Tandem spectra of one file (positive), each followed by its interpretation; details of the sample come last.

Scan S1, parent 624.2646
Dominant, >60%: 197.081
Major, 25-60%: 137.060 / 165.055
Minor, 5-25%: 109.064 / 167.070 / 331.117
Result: No confident match or formula. Eluted at 519 s.

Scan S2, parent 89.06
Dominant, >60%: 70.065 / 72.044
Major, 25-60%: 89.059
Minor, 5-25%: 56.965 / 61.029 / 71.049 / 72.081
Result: By mass alone: 61.029 C2H5O2+. Eluted at 520 s.

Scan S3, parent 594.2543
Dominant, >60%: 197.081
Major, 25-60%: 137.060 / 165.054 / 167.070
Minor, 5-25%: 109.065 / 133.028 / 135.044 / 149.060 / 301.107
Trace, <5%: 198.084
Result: Not annotated. Eluted at 522 s.

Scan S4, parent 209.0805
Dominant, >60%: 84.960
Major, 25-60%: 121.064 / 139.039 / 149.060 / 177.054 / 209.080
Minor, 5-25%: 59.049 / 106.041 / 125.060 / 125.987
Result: By mass alone: 59.049 C3H7O+. Eluted at 526 s.

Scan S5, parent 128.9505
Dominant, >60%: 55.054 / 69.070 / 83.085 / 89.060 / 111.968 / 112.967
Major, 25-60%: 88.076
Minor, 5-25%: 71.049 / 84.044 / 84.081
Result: Unknown. Eluted at 527 s.

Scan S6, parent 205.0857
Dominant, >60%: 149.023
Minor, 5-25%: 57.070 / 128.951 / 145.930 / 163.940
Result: By mass alone: 57.070 C4H9+. Eluted at 528 s.

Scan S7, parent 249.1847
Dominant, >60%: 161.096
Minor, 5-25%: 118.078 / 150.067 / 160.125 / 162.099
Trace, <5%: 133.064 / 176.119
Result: Unknown. Eluted at 528 s.

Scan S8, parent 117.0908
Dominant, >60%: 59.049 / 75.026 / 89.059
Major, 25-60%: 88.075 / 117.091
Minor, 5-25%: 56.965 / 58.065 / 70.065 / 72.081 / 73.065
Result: The ion at 59.049 would be the monomer if this is a proton-bound dimer. By mass alone: 89.059 C4H9O2+, 88.075 C4H10NO+, 72.081 C4H10N+, 70.065 C4H8N+, 59.049 C3H7O+, 58.065 C3H8N+. Eluted at 529 s.

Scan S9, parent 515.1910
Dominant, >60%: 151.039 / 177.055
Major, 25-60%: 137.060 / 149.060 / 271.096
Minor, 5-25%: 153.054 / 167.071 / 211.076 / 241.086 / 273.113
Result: Not annotated. Eluted at 529 s.

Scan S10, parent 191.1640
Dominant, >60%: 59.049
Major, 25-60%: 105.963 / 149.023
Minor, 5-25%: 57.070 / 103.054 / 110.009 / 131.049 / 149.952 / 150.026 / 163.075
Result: By mass alone: 59.049 C3H7O+, 57.070 C4H9+. Eluted at 530 s.

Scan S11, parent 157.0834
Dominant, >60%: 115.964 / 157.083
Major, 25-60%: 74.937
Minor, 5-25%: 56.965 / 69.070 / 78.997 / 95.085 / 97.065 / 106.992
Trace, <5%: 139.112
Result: No confident match or formula. Eluted at 531 s.

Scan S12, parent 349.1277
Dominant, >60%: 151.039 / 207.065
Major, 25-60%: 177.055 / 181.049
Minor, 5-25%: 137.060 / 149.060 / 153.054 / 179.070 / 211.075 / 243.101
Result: Unassigned. Eluted at 531 s.

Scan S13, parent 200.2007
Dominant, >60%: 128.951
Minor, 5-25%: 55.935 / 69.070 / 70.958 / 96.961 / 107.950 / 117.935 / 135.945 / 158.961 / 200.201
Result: By mass alone: 69.070 C5H9+. Eluted at 532 s.

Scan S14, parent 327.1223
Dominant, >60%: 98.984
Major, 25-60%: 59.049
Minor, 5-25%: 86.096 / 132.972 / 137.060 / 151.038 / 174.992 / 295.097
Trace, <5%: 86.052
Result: By mass alone: 86.096 C5H12N+, 59.049 C3H7O+. Eluted at 532 s.

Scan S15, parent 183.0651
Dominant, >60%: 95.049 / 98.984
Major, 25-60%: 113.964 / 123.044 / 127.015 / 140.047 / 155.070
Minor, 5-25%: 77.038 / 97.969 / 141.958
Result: By mass alone: 77.038 C6H5+. Eluted at 533 s.

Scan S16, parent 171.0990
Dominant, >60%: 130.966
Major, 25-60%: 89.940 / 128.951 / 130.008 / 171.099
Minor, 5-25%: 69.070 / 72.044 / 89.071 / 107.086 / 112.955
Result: Not annotated. Eluted at 533 s.

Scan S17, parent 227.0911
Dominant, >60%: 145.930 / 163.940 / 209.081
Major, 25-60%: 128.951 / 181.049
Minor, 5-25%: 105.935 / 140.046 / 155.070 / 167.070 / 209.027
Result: Unknown. Eluted at 533 s.

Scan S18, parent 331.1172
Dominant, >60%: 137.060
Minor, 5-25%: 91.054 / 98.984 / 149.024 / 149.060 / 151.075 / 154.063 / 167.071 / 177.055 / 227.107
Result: By mass alone: 91.054 C7H7+. Eluted at 534 s.

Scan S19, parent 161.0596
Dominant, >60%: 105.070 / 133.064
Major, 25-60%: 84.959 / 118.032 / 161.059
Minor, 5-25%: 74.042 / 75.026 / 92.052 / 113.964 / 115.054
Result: By mass alone: 105.070 C8H9+. Eluted at 534 s.

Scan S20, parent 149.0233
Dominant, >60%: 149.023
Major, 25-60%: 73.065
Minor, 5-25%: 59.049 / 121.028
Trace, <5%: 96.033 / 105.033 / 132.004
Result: Not annotated. Eluted at 535 s.

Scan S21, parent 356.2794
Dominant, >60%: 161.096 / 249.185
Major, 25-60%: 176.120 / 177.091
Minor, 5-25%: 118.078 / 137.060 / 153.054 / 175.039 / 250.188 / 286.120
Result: Unknown. Eluted at 535 s.

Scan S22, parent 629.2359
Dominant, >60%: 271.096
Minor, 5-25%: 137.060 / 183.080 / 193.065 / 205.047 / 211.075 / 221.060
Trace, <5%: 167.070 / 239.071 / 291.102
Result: Unassigned. Eluted at 535 s.

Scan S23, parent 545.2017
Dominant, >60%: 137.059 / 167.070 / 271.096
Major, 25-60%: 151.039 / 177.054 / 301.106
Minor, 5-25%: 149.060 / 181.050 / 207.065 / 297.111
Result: Unassigned. Eluted at 537 s.

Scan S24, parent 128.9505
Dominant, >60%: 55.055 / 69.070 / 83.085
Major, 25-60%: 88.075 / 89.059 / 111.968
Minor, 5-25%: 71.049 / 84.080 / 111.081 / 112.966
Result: No annotation. Eluted at 538 s.

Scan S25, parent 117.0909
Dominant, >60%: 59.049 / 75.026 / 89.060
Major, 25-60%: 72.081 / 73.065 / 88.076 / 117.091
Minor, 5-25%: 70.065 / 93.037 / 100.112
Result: The ion at 59.049 would be the monomer if this is a proton-bound dimer. By mass alone: 89.060 C4H9O2+, 88.076 C4H10NO+, 72.081 C4H10N+, 70.065 C4H8N+, 59.049 C3H7O+. Eluted at 540 s.

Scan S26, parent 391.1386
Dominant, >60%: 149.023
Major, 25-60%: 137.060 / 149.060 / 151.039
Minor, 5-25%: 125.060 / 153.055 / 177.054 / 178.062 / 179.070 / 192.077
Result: Not annotated. Eluted at 541 s.

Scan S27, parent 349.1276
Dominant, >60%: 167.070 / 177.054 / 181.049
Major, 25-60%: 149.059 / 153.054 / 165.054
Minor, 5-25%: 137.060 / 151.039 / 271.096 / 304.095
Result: No annotation. Eluted at 541 s.

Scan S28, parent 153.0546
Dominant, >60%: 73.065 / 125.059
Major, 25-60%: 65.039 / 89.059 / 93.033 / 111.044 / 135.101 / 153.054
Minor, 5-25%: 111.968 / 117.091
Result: By mass alone: 89.059 C4H9O2+, 65.039 C5H5+. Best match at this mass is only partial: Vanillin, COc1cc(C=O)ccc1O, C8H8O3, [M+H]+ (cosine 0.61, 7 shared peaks). Eluted at 542 s.

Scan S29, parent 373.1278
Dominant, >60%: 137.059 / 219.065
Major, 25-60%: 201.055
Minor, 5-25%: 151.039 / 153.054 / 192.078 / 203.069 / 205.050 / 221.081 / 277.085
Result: No annotation. Eluted at 543 s.

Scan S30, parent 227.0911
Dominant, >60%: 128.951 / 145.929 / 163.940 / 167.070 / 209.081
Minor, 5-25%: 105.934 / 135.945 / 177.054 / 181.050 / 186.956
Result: No confident match or formula. Eluted at 544 s.

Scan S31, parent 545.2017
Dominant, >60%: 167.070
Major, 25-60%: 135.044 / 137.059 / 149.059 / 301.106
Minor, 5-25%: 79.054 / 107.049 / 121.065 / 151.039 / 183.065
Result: By mass alone: 79.054 C6H7+. Eluted at 547 s.

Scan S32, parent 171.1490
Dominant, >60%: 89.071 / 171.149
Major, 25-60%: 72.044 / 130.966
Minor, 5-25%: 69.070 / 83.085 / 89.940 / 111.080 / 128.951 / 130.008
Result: By mass alone: 89.071 C3H9N2O+, 83.085 C6H11+, 72.044 C3H6NO+, 69.070 C5H9+. Eluted at 548 s.

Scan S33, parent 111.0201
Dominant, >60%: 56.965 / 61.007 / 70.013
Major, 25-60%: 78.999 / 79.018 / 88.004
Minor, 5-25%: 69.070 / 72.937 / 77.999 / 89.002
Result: Unknown. Eluted at 548 s.

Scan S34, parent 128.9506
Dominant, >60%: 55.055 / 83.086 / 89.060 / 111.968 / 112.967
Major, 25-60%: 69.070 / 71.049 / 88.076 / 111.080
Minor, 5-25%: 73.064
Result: Unknown. Eluted at 549 s.

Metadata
The study covers: Bacteria, Fungi
Mass spectrometer: Q Exactive Plus
Study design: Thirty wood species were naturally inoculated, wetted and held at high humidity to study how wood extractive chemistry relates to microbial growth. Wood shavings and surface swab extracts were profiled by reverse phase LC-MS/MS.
Extract: 50% methanol soak
Material: wood shavings extract
Method: reverse phase LC-MS/MS, Q Exactive Plus
Data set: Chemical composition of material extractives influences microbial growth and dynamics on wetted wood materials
